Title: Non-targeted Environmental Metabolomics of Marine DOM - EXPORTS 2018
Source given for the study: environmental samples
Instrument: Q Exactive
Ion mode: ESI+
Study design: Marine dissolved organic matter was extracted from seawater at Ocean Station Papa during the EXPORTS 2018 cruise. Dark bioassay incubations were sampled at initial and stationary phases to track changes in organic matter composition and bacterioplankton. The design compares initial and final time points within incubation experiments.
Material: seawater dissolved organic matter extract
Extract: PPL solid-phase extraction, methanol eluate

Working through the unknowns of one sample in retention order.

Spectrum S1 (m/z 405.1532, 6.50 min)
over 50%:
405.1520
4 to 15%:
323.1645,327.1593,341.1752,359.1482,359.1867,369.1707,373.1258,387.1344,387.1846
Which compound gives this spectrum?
Neutral losses: CH2O2 to 359.1482.

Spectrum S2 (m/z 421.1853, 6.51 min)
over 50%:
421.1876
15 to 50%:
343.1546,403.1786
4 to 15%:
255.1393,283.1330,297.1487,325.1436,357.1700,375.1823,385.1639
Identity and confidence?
Ion C22H29O8+, likely [M+H]+ of C22H28O8; structure open.
Peaks:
- 421.1876 precursor
- 385.1639 C22H25O6+ loss of 2 H2O
- 357.1700 C21H25O5+ loss of CH2O2 + H2O
- 343.1546 C20H23O5+ loss of C2H6O3
- 325.1436 C20H21O4+ loss of C2H8O4
- 297.1487 C19H21O3+
- 283.1330 C18H19O3+

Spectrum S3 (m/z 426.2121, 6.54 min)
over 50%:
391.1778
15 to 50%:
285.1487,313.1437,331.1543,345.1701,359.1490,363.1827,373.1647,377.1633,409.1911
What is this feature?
Ion C21H32NO8+, likely [M+NH4]+ of C21H28O8; structure open.
Peaks:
- 373.1647 C21H25O6+ loss of 2 H2O + NH3
- 359.1490 C20H23O6+ loss of CH9NO2
- 345.1701 C20H25O5+ loss of CH7NO3
- 331.1543 C19H23O5+ loss of C2H9NO3
- 313.1437 C19H21O4+
- 285.1487 C18H21O3+

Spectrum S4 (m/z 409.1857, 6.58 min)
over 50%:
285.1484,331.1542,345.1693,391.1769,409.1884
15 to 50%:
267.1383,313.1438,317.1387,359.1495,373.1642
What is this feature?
Ion C21H29O8+, likely [M+H]+ of C21H28O8; structure open.
Peaks:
- 409.1884 precursor
- 373.1642 C21H25O6+ loss of 2 H2O
- 359.1495 C20H23O6+ loss of CH6O2
- 345.1693 C20H25O5+ loss of CH2O2 + H2O
- 331.1542 C19H23O5+ loss of C2H6O3
- 317.1387 C18H21O5+ loss of C3H8O3
- 313.1438 C19H21O4+ loss of C2H8O4
- 285.1484 C18H21O3+
- 267.1383 C18H19O2+

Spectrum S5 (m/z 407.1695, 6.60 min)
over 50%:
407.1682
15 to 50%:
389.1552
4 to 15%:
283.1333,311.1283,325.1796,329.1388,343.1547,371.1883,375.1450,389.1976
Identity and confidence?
Tentative composition C21H27O8+.
Peaks:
- 407.1682 precursor
- 375.1450 C20H23O7+ loss of CH4O
- 343.1547 C20H23O5+ loss of CH2O2 + H2O
- 329.1388 C19H21O5+ loss of C2H6O3
- 311.1283 C19H19O4+ loss of C2H8O4
- 283.1333 C18H19O3+

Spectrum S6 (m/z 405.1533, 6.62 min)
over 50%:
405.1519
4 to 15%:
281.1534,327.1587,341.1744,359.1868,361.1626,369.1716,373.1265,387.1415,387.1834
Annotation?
Tentative composition C19H26NaO8+. This ion alone may not settle the call.
Peaks:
- 405.1519 precursor
- 387.1415 C19H24NaO7+ loss of H2O
- 373.1265 C18H22NaO7+ loss of CH4O
- 361.1626 C18H26NaO6+ loss of CO2

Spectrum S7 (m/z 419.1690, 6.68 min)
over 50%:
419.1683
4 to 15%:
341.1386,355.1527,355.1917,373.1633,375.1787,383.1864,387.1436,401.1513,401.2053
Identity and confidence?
Tentative composition C22H27O8+. This scan alone may not settle the call.
Peaks:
- 419.1683 precursor
- 387.1436 C21H23O7+ loss of CH4O
- 341.1386 C20H21O5+ loss of C2H6O3

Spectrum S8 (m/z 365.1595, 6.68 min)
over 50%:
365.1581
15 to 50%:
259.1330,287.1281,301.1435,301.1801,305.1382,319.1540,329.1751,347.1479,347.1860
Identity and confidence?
Ion C19H25O7+, likely [M+H]+ of C19H24O7; structure open.
Peaks:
- 365.1581 precursor
- 347.1479 C19H23O6+ loss of H2O
- 319.1540 C18H23O5+ loss of CH2O2
- 305.1382 C17H21O5+ loss of C2H4O2
- 301.1435 C18H21O4+ loss of CH2O2 + H2O
- 287.1281 C17H19O4+ loss of C2H6O3
- 259.1330 C16H19O3+
